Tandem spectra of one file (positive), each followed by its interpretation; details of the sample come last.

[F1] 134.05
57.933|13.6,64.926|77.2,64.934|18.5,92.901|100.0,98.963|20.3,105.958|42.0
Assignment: Reads as inorganic or metal-containing ion. Estimated probability 0.80. RT 14.5 min.

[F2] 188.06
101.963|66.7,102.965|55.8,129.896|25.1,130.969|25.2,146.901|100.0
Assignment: Reads as inorganic or metal-containing ion. A better scan would help confirm this. Estimated probability 0.78. RT 14.6 min.

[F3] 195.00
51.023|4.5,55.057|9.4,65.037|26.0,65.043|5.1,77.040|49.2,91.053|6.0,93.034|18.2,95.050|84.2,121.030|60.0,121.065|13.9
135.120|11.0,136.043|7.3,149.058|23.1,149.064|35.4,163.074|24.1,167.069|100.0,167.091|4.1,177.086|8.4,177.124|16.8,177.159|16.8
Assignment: Not annotated. RT 14.5 min.

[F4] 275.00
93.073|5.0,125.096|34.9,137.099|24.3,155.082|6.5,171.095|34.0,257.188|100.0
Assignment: Reads as inorganic or metal-containing ion. A better scan would help confirm this. Estimated probability 0.78. RT 14.5 min.

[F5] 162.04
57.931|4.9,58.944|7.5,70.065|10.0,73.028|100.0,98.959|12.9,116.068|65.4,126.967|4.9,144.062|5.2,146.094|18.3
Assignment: Low-mass fragments fit 73.028 C3H5O2+. RT 14.5 min.

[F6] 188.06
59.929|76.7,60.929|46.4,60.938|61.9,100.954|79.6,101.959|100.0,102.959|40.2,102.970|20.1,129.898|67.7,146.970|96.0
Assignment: Reads as inorganic or metal-containing ion. Estimated probability 0.80. RT 14.5 min.

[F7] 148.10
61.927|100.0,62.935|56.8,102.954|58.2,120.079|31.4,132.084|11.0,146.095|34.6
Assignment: Reads as inorganic or metal-containing ion. A better scan would help confirm this. Estimated probability 0.78. RT 14.5 min.

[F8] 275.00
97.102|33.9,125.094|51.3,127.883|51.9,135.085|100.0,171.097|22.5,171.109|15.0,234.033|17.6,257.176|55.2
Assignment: Reads as inorganic or metal-containing ion. A better scan would help confirm this. Estimated probability 0.78. RT 14.5 min.

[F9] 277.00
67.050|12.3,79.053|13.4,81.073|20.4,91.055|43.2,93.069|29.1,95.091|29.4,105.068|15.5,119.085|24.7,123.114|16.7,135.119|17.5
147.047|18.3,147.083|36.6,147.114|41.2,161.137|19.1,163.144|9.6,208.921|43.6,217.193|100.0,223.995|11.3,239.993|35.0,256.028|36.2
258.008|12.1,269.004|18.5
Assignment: Not annotated. RT 14.5 min.

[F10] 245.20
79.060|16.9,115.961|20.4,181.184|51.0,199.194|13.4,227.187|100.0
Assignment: Reads as inorganic or metal-containing ion. A better scan would help confirm this. Estimated probability 0.78. RT 14.5 min.

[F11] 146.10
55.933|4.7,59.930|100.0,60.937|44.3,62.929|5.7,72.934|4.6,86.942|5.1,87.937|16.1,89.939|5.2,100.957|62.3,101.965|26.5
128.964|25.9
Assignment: Reads as inorganic or metal-containing ion. Estimated probability 0.80. RT 14.5 min.

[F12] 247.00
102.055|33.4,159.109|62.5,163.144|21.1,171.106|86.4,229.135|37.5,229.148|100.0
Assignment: Reads as inorganic or metal-containing ion. A better scan would help confirm this. Estimated probability 0.78. RT 14.5 min.

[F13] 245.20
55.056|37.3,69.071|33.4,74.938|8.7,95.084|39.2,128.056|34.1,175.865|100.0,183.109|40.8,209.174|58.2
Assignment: Reads as inorganic or metal-containing ion. A better scan would help confirm this. Estimated probability 0.78. RT 14.5 min.

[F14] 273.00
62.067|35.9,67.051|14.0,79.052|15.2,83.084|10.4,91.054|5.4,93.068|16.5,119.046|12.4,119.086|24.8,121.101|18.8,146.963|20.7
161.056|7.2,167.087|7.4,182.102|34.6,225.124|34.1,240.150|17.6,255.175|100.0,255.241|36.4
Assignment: Reads as inorganic or metal-containing ion. A better scan would help confirm this. Estimated probability 0.78. RT 14.5 min.

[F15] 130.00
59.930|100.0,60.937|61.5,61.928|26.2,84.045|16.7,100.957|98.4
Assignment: Reads as inorganic or metal-containing ion. A better scan would help confirm this. Estimated probability 0.78. RT 14.5 min.

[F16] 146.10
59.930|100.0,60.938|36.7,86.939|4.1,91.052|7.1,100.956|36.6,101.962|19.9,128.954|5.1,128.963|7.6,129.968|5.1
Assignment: Reads as inorganic or metal-containing ion. Estimated probability 0.80. RT 14.5 min.

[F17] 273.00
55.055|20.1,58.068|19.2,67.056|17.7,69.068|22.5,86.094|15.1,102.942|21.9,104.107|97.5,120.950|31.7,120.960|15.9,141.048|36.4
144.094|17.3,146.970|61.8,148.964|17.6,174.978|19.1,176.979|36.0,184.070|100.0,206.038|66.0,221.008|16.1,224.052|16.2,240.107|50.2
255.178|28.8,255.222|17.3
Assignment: Reads as inorganic or metal-containing ion. A better scan would help confirm this. Estimated probability 0.78. RT 14.5 min.

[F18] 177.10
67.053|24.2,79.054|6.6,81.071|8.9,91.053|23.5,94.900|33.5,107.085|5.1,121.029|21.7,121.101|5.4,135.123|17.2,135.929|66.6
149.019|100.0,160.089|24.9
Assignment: Low-mass fragments fit 121.101 C9H13+, 107.085 C8H11+. RT 14.5 min.

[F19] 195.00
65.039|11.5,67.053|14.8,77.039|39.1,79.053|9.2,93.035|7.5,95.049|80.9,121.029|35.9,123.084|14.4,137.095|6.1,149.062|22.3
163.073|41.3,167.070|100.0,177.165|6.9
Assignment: Unknown. RT 14.5 min.

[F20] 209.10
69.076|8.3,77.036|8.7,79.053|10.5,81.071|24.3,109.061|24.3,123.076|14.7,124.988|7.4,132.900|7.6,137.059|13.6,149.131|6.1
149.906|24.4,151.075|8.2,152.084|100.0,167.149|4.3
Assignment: Reads as inorganic or metal-containing ion. A better scan would help confirm this. Estimated probability 0.78. RT 14.5 min.

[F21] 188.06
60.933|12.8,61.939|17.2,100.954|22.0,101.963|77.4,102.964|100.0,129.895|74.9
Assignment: Reads as inorganic or metal-containing ion. Estimated probability 0.80. RT 14.5 min.

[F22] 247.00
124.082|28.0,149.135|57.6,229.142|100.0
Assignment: Reads as inorganic or metal-containing ion. A better scan would help confirm this. Estimated probability 0.78. RT 14.5 min.

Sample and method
Species: Mus musculus
MS platform: ABI Sciex 5600 TripleTOF
Material: serum
Genotype: wild type
Treatment: none (chow diet)
Sample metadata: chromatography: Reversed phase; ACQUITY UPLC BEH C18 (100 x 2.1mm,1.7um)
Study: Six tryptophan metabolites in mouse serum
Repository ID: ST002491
